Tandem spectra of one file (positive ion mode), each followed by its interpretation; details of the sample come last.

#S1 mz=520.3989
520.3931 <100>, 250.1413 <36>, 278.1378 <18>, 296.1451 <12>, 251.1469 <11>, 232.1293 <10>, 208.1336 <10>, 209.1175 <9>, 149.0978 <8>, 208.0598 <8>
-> Unknown. It comes off at 449 s.

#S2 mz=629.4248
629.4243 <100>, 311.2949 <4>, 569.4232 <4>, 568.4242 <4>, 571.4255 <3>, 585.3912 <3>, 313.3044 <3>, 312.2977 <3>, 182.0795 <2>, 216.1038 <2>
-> The ion is C32H62NaO10+. A better scan would help confirm this. It comes off at 388 s.

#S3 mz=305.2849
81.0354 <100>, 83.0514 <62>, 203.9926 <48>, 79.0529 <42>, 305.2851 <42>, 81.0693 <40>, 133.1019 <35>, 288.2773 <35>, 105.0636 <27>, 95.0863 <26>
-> Ion formula probably C21H37O+. A better scan would help confirm this. It comes off at 384 s.

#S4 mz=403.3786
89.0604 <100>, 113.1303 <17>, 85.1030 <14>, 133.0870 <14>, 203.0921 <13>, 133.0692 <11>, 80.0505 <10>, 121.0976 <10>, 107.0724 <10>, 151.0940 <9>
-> Ion C24H51O4+, likely [M+H]+ of C24H50O4; structure open. A better scan would help confirm this. It comes off at 441 s.
Candidates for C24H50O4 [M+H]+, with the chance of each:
2-[2-(2-octadecoxyethoxy)ethoxy]ethanol, CCCCCCCCCCCCCCCCCCOCCOCCOCCO: 31%
other: 69%

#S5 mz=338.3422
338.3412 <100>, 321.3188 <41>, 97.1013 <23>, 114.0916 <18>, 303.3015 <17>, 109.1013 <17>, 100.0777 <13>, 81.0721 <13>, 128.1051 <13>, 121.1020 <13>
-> Ion formula probably C22H44NO+. It comes off at 440 s.

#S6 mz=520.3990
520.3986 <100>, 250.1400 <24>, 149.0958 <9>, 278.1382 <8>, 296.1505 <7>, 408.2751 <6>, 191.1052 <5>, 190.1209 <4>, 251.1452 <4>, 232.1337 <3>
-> By mass alone: 149.0958 C10H13O+. It comes off at 453 s.

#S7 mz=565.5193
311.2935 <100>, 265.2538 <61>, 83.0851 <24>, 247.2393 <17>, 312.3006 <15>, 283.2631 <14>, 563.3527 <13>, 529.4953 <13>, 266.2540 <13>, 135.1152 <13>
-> The ion is C36H69O4+. A better scan would help confirm this. It comes off at 401 s.

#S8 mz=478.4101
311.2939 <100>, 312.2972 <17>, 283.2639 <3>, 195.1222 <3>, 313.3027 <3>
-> The ion is C26H56NO6+. Much of the strong signal is not assigned to this ion. It comes off at 405 s.

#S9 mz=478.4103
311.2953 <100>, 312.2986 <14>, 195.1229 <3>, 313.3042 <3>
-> The ion is C26H56NO6+. Much of the strong signal is not assigned to this ion. It comes off at 406 s.

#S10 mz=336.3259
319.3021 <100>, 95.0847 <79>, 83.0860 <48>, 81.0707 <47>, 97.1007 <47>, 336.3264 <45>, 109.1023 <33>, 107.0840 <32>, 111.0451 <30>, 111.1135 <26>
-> The ion is C22H42NO+. It comes off at 411 s.

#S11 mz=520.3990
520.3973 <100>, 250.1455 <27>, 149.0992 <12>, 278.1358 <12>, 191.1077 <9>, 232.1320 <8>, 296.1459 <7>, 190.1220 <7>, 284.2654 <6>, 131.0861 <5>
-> No confident match or formula. It comes off at 454 s.

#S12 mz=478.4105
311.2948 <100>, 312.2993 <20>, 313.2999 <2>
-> The ion is C26H56NO6+. Much of the strong signal is not assigned to this ion. It comes off at 407 s.

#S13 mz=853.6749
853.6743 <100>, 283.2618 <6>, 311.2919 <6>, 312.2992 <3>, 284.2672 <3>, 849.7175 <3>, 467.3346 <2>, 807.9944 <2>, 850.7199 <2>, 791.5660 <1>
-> Ion formula probably C48H94NaO10+. This ion alone may not settle the call. It comes off at 440 s.

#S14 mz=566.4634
311.2949 <100> = C20H39O2+, 312.2982 <21>, 549.4370 <5> = C30H61O8+ (NH3 lost), 89.0600 <2>, 133.0856 <2>
-> [M+NH4]+ of C30H60O8; probably CCCCCCCCCCCCCCCCCC(=O)OCCOCCOCCOCCOCCOCCO or a near isomer. It comes off at 393 s.
Candidates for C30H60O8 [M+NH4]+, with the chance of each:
CCCCCCCCCCCCCCCCCC(=O)OCCOCCOCCOCCOCCOCCO: 72%
other: 28%

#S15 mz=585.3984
585.3966 <100> = precursor, 319.1360 <11> = C12H24NaO8+, 527.3920 <5>, 528.3922 <2>, 320.1388 <1>, 301.1249 <1> = C12H22NaO7+, 275.1104 <1> = C10H20NaO7+, 311.2979 <1>
-> [M+Na]+ of C30H58O9; probably CCCCCCCCCCCCCCCCCC(=O)OCCOCCOCCOCCOCCOCC(=O)O or a near isomer. It comes off at 389 s.
Candidates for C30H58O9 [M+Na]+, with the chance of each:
CCCCCCCCCCCCCCCCCC(=O)OCCOCCOCCOCCOCCOCC(=O)O: 71%
other: 29%

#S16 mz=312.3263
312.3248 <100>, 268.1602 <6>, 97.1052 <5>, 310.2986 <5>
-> Ion formula probably C20H42NO+. A better scan would help confirm this. It comes off at 448 s.

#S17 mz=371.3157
147.0661 <100>, 129.0544 <87> = C6H9O3+, 101.0596 <45> = C5H9O2+, 111.0440 <39> = C6H7O2+, 83.0495 <26> = C5H7O+, 369.3182 <14>, 87.0444 <9> = C4H7O2+, 113.1324 <8> = C8H17+, 267.0055 <7>, 148.0752 <6>
-> The ion is C22H43O4+. A better scan would help confirm this. It comes off at 431 s.

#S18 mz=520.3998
520.4016 <100> = precursor, 250.1426 <41> = C14H20NO3+, 163.1166 <8>, 191.1076 <6>, 408.2709 <5>, 145.0991 <5>, 232.1384 <5>, 278.1330 <4>, 176.1099 <4>, 188.1066 <4> = C12H14NO+
-> Ion formula probably C31H54NO5+. It comes off at 450 s.

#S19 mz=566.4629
311.2944 <100> = C20H39O2+, 312.2976 <18>, 549.4355 <5> = C30H61O8+ (NH3 lost), 133.0862 <3>, 89.0588 <3>
-> [M+NH4]+ of C30H60O8; probably CCCCCCCCCCCCCCCCCC(=O)OCCOCCOCCOCCOCCOCCO or a near isomer. It comes off at 394 s.
Candidates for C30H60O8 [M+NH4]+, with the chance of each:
CCCCCCCCCCCCCCCCCC(=O)OCCOCCOCCOCCOCCOCCO: 72%
other: 28%

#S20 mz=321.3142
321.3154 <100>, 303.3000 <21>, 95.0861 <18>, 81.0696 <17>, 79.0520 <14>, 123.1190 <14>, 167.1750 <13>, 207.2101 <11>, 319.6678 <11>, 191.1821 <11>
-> The ion is C22H41O+. A better scan would help confirm this. It comes off at 446 s.

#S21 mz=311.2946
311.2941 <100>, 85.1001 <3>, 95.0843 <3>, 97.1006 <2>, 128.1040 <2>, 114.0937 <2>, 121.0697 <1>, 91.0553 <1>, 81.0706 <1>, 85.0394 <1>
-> Ion C20H39O2+, likely [M+H]+ of C20H38O2; structure open. It comes off at 405 s.

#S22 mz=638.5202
311.2950 <100> = C20H39O2+, 638.5189 <71> = precursor, 312.2974 <22>, 593.4703 <10>, 89.0606 <8>, 594.4608 <6>, 133.0846 <6>, 177.1100 <5>, 313.3055 <3>, 221.1406 <3>
-> Ion formula probably C34H72NO9+. A better scan would help confirm this. It comes off at 388 s.

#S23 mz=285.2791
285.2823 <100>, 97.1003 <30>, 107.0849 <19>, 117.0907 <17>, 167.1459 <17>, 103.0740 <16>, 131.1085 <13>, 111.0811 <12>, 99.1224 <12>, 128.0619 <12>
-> By mass alone: 117.0907 C6H13O2+. It comes off at 435 s.

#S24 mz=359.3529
107.0699 <100> = C4H11O3+, 89.0594 <61>, 85.1017 <28> = C6H13+, 357.3162 <26>, 83.0876 <12>, 108.0713 <11>, 357.1674 <9>, 90.0630 <8>, 99.1189 <8>, 121.1061 <6>
-> Ion formula probably C22H47O3+. A better scan would help confirm this. It comes off at 451 s.
Candidates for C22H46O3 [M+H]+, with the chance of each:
2-(2-octadecoxyethoxy)ethanol, CCCCCCCCCCCCCCCCCCOCCOCCO: 11%
2-methoxy-3-octadecoxypropan-1-ol, CCCCCCCCCCCCCCCCCCOCC(CO)OC: 10%
2-[2-(16-methylheptadecoxy)ethoxy]ethanol, CC(C)CCCCCCCCCCCCCCCOCCOCCO: 6%
1-methoxy-3-octadecoxypropan-2-ol, CCCCCCCCCCCCCCCCCCOCC(O)COC: 6%
other: 67%

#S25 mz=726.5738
339.3259 <100> = C22H43O2+, 726.5732 <20> = precursor, 340.3264 <18>, 709.5479 <9>, 89.0603 <6>, 723.4980 <5>, 663.4958 <4>, 341.3329 <3>, 177.1128 <3>, 724.5032 <3>
-> Ion C38H80NO11+, likely [M+NH4]+ of C38H76O11; structure open. It comes off at 417 s.
Candidates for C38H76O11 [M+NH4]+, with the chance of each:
CCCCCCCCC=CCCCCCCCCOCCOCCOCCOCCOCCOCCOCCOCCOCCOCCO: 23%
CCCCCCCCCCCCCCCCCCCC(=O)OCCOCCOCCOCCOCCOCCOCCOCCOCCO (in silico): 11%
other: 66%

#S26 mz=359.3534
107.0706 <100> = C4H11O3+, 89.0597 <72>, 108.0723 <14>, 85.1008 <14> = C6H13+, 357.2955 <12>, 357.1849 <10>, 127.1501 <8>, 181.1217 <7>, 146.0642 <7>, 149.1315 <7> = C11H17+
-> Ion formula probably C22H47O3+. A better scan would help confirm this. It comes off at 452 s.
Candidates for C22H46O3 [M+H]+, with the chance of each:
2-(2-octadecoxyethoxy)ethanol, CCCCCCCCCCCCCCCCCCOCCOCCO: 9%
2-methoxy-3-octadecoxypropan-1-ol, CCCCCCCCCCCCCCCCCCOCC(CO)OC: 8%
2-[2-(16-methylheptadecoxy)ethoxy]ethanol, CC(C)CCCCCCCCCCCCCCCOCCOCCO: 5%
1-methoxy-3-octadecoxypropan-2-ol, CCCCCCCCCCCCCCCCCCOCC(O)COC: 5%
other: 73%

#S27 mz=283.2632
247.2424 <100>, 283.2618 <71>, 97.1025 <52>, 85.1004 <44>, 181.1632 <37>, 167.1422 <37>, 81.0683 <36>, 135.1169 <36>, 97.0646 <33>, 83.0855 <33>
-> The ion is C18H35O2+. Possibly formed in the source. It comes off at 396 s.

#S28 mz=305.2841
305.2834 <100> = precursor, 81.0342 <96> = C5H5O+, 93.0704 <37> = C7H9+, 147.1175 <33> = C11H15+ (C10H22O lost), 287.2704 <28>, 80.0502 <26>, 119.0843 <21>, 133.0999 <18>, 83.0487 <14> = C5H7O+, 109.1013 <14> = C8H13+ (C13H24O lost)
-> Ion formula probably C21H37O+. It comes off at 381 s.
Candidates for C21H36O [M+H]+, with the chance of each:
9S,10R-Epoxy-1,3Z,6Z-heneicosatriene, C=CC=CCC=CCC1OC1CCCCCCCCCCC: 14%
17alpha-hydroxy-C21-steroid, CCC1(O)CCC2C3CCC4CCCCC4(C)C3CCC21C: 8%
1-cyclopenta-2,4-dien-1-ylidenehexadecan-1-ol, CCCCCCCCCCCCCCCC(O)=C1C=CC=C1: 5%
other: 73%

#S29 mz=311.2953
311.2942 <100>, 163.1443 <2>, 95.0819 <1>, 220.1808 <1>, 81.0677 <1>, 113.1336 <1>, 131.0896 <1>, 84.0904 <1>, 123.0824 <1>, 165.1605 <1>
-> Ion formula probably C20H39O2+. A better scan would help confirm this. It comes off at 406 s.

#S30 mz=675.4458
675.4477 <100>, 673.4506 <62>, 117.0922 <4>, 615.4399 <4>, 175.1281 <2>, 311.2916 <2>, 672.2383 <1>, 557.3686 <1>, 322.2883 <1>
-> Ion formula probably C34H68KO10+. This ion alone may not settle the call. It comes off at 384 s.

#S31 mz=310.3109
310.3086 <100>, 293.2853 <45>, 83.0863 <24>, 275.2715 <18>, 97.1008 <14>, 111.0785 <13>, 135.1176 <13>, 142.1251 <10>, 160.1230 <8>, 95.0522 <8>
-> Ion formula probably C20H40NO+. It comes off at 403 s.

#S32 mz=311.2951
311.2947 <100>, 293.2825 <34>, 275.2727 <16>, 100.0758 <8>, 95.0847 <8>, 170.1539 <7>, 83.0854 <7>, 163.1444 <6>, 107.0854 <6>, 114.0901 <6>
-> Ion formula probably C20H39O2+. It comes off at 401 s.

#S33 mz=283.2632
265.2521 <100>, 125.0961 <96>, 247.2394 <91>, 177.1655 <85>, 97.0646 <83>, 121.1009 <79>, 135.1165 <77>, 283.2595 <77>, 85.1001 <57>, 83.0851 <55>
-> Losses from the precursor: H2O to 265.2521. By mass alone: 125.0961 C8H13O+, 97.0646 C6H9O+, 83.0851 C6H11+. It comes off at 395 s.

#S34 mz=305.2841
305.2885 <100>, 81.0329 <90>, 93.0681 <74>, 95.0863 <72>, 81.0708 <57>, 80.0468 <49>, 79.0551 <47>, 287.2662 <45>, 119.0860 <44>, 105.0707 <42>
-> No annotation. It comes off at 383 s.

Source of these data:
Species: Homo sapiens
Mass spectrometer: maXis
Study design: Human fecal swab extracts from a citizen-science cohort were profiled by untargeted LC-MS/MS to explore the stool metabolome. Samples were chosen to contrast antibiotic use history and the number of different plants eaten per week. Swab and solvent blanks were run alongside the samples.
Extract: 90% ethanol
Material: feces (swab extract)
Study: AMG 500 09202016
Tags: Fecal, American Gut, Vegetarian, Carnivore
